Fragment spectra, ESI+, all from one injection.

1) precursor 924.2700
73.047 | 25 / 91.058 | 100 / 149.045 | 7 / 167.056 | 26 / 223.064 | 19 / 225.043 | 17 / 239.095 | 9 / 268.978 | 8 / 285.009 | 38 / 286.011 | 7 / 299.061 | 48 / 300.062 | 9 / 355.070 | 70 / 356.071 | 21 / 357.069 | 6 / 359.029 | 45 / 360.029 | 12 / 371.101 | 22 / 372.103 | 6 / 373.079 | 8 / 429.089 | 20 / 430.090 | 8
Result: Reads as siloxane background ion. Confidence 0.95. RT = 6.4 min

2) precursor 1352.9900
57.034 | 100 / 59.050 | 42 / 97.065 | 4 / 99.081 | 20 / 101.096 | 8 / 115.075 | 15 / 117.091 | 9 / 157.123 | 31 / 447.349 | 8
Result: Small ions: 157.123 C9H17O2+, 59.050 C3H7O+, 57.034 C3H5O+. No confident formula. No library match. RT = 6.3 min

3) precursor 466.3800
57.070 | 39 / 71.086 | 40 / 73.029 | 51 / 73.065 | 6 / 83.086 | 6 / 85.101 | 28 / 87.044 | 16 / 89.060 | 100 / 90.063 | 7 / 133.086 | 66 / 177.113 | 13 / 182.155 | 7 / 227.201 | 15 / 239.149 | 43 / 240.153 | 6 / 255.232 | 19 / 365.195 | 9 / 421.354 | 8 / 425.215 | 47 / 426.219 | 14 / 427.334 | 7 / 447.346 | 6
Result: Small ions: 89.060 C4H9O2+, 73.029 C3H5O2+, 71.086 C5H11+. Possible markers: 89.060 (polyethylene glycol unit). No confident formula. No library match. RT = 6.4 min

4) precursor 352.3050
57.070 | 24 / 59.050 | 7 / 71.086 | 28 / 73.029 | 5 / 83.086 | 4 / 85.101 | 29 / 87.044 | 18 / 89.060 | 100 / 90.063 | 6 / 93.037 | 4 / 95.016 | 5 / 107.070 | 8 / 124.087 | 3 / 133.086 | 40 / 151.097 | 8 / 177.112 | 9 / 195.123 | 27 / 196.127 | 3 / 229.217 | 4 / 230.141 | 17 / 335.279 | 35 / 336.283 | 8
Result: Neutral losses: NH3 to 335.279. Fragment formulas: 335.279 C18H39O5+, 195.123 C8H19O5+, 87.044 C4H7O2+, 85.101 C6H13+, 71.086 C5H11+, 57.070 C4H9+. Tentatively 2-[2-[2-(2-decoxyethoxy)ethoxy]ethoxy]ethanol, CCCCCCCCCCOCCOCCOCCOCCO or a related isomer (C18H38O5, [M+NH4]+). Likely class: Organooxygen compounds. Confidence 0.51. RT = 6.5 min.
Possible structures for C18H38O5 [M+NH4]+ (probability): 2-[2-[2-(2-decoxyethoxy)ethoxy]ethoxy]ethanol, CCCCCCCCCCOCCOCCOCCOCCO 25%; 2-[2-[2-[2-(8-methylnonoxy)ethoxy]ethoxy]ethoxy]ethanol, CC(C)CCCCCCCOCCOCCOCCOCCO 4%; other 71%

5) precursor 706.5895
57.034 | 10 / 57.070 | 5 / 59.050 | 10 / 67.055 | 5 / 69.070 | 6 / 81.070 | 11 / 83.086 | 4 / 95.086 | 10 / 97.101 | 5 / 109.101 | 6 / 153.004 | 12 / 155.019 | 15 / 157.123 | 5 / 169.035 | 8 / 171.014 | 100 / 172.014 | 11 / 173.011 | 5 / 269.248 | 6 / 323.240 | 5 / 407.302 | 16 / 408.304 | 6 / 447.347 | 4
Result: Small ions: 95.086 C7H11+, 81.070 C6H9+, 57.034 C3H5O+. No confident formula. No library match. RT = 6.4 min

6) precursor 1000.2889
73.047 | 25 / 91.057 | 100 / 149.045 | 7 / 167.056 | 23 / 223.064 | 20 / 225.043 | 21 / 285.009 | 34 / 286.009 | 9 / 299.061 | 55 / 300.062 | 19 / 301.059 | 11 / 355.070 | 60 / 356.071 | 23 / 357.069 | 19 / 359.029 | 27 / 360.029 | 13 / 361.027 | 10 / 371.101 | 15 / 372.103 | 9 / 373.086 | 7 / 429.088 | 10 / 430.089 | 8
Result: Reads as siloxane background ion. Confidence 0.95. RT = 6.4 min

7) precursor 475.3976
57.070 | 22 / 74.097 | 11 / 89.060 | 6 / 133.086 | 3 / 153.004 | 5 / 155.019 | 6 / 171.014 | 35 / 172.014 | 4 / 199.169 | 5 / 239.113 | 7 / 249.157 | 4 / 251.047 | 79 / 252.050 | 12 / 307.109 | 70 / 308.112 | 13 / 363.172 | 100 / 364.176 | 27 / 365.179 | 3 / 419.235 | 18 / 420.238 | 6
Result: Small ions: 89.060 C4H9O2+, 74.097 C4H12N+, 57.070 C4H9+. No confident formula. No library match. RT = 6.3 min

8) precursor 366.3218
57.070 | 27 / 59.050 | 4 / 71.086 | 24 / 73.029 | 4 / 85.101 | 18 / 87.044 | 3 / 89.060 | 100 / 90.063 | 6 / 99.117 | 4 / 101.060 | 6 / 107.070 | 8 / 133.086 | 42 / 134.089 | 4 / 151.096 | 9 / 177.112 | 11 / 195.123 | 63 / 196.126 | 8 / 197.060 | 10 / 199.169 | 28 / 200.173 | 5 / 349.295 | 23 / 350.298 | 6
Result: Neutral losses: NH3 to 349.295. Main product ions: 199.169 C12H23O2+, 195.123 C8H19O5+, 57.070 C4H9+. Tentatively 2-[2-[2-(2-undecoxyethoxy)ethoxy]ethoxy]ethanol, CCCCCCCCCCCOCCOCCOCCOCCO or a related isomer (C19H40O5, [M+NH4]+). Likely class: Organooxygen compounds. Confidence 0.52. RT = 6.4 min.
Possible structures for C19H40O5 [M+NH4]+ (probability): 2-[2-[2-(2-undecoxyethoxy)ethoxy]ethoxy]ethanol, CCCCCCCCCCCOCCOCCOCCOCCO 14%; other 86%

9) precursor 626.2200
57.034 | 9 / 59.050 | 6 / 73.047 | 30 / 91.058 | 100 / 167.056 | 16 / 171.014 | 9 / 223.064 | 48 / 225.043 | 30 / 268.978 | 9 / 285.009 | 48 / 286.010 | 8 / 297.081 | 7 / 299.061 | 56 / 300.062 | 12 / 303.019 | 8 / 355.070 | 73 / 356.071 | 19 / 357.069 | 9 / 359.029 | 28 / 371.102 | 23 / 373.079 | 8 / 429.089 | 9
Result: Reads as siloxane background ion. Confidence 0.95. RT = 6.4 min

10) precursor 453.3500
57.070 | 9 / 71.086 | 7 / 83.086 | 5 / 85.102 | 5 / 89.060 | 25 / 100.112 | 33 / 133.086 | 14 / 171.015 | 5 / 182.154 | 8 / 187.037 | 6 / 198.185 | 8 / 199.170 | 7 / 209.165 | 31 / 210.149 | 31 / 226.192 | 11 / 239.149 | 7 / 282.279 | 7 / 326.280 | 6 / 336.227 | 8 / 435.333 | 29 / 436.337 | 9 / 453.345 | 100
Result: Small ions: 100.112 C6H14N+, 89.060 C4H9O2+, 57.070 C4H9+. Possible markers: 89.060 (polyethylene glycol unit). No confident formula. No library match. RT = 6.3 min

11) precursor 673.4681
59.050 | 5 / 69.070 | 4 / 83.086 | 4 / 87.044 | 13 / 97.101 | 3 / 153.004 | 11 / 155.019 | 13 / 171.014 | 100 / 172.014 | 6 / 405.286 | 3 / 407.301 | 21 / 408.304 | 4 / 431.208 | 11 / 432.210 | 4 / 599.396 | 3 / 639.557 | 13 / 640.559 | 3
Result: Small ions: 87.044 C4H7O2+, 59.050 C3H7O+. Ranked ion formulas (unconfirmed): C40H65O8+ (score 0.43, explains 80%). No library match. RT = 6.4 min

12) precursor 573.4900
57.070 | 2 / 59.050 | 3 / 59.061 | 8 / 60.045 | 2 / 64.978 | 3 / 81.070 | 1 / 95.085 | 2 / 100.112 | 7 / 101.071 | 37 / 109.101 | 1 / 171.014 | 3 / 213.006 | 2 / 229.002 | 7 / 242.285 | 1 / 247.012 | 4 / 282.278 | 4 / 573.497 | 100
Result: Small ions: 101.071 C4H9N2O+, 100.112 C6H14N+, 59.061 C2H7N2+. No confident formula. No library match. RT = 6.4 min

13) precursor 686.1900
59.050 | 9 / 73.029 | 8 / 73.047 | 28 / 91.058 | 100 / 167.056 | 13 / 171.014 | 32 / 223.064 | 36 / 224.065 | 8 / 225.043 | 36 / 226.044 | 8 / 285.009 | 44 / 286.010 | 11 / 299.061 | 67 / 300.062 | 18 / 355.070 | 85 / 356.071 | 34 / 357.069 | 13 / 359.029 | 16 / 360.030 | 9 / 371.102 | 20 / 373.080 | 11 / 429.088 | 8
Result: Reads as siloxane background ion. Confidence 0.95. RT = 6.5 min

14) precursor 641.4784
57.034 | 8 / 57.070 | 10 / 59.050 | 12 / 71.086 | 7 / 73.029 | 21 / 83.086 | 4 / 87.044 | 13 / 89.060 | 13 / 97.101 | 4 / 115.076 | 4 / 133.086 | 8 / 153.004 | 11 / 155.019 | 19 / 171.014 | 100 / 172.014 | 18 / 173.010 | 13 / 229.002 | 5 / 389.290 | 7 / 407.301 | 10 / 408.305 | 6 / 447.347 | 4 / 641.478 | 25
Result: Small ions: 89.060 C4H9O2+, 87.044 C4H7O2+, 73.029 C3H5O2+. No confident formula. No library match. RT = 6.4 min

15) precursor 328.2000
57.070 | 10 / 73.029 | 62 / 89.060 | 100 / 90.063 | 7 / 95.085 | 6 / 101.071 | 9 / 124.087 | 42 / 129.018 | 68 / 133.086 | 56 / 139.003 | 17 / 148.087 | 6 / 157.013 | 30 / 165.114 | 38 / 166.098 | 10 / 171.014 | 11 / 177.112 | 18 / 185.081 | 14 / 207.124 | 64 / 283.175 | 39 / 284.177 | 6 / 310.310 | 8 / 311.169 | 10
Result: Small ions: 89.060 C4H9O2+, 73.029 C3H5O2+, 57.070 C4H9+. Possible markers: 89.060 (polyethylene glycol unit). No confident formula. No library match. RT = 6.4 min

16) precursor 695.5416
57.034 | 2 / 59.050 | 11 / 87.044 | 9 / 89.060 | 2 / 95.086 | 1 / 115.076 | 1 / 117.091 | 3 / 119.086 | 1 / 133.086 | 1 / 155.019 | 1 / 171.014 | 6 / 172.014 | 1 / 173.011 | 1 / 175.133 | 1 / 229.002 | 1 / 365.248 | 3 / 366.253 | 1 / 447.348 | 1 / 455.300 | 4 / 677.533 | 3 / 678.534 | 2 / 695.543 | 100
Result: Neutral losses: H2O to 677.533. Small ions: 87.044 C4H7O2+, 59.050 C3H7O+, 57.034 C3H5O+. No confident formula. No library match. RT = 6.3 min

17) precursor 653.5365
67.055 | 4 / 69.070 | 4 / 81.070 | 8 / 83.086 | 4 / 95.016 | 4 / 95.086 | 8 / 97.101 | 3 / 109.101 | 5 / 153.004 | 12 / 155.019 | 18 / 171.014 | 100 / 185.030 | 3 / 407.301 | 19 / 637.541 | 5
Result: Small ions: 95.086 C7H11+, 81.070 C6H9+. No confident formula. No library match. RT = 6.5 min

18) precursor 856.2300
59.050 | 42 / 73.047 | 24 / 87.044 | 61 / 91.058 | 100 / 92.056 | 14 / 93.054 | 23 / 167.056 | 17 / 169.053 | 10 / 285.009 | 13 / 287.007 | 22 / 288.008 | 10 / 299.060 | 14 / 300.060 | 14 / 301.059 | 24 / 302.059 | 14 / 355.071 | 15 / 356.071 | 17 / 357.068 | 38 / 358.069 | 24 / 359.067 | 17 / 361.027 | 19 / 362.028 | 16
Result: Small ions: 93.054 C3H9O3+, 87.044 C4H7O2+, 59.050 C3H7O+. No confident formula. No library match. RT = 6.5 min

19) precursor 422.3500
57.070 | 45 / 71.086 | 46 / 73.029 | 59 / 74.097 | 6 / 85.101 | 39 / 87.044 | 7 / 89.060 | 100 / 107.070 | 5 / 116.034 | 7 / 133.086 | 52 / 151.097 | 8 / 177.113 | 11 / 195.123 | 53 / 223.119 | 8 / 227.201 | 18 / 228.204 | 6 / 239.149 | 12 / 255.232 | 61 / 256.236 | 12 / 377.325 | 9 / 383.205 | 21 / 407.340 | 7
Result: Fragments: 195.123 C8H19O5+, 73.029 C3H5O2+. C22H48NO6+; most likely C22H44O6 as [M+NH4]+. No structure assigned. Likely class: Carboxylic acids and derivatives. Confidence 0.90. RT = 6.4 min.
Possible structures for C22H44O6 [M+NH4]+ (probability): CCCCCCCCCCCCCOCCOCCOCCOCCOC=O (in silico) 20%; other 80%

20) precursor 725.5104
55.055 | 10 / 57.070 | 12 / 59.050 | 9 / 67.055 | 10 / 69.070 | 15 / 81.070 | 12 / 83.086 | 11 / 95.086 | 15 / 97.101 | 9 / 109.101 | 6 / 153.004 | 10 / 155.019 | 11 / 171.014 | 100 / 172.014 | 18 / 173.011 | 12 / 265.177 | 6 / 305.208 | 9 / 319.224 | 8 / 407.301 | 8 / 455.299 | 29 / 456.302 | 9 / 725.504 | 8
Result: Small ions: 95.086 C7H11+, 69.070 C5H9+, 57.070 C4H9+. No confident formula. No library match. RT = 6.5 min

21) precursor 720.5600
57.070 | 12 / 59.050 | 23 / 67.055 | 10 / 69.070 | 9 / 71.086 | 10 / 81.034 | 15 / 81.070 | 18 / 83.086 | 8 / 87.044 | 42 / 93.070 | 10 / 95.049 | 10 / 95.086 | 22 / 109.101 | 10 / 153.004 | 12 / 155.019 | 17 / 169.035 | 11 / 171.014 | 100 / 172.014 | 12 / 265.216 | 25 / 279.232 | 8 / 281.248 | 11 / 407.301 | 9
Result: Small ions: 95.086 C7H11+, 87.044 C4H7O2+, 59.050 C3H7O+. No confident formula. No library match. RT = 6.4 min

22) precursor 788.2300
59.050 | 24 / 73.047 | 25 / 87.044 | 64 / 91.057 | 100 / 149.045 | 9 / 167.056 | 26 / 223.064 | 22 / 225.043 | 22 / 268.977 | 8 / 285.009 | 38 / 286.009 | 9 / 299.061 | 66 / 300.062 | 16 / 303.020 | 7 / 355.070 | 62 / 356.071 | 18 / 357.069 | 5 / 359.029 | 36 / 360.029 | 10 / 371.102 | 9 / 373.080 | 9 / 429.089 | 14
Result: Reads as siloxane background ion. Confidence 0.95. RT = 6.3 min

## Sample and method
Instrument: Q Exactive
Preparation in this study: Thermo Vanquish UHPLC coupled to Q Exactive, data-dependent acquisition, positive ionisation mode.
Method: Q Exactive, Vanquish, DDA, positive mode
Study: cyclic peptide 94NPD2 - positive mode
Accession: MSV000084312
